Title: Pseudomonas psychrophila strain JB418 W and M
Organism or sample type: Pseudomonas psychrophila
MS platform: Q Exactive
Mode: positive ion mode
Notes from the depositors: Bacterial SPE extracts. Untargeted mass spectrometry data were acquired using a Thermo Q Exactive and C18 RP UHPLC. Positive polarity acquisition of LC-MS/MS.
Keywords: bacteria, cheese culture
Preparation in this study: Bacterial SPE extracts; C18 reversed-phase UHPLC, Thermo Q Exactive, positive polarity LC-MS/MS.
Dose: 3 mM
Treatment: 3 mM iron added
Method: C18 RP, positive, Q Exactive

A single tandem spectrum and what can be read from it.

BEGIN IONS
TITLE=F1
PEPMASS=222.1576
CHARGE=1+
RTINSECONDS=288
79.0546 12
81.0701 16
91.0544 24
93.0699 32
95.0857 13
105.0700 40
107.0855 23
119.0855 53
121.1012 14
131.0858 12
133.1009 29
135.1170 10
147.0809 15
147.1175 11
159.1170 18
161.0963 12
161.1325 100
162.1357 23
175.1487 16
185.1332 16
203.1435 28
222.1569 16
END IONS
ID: By mass alone: 95.0857 C7H11+, 81.0701 C6H9+. No formula scored well. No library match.
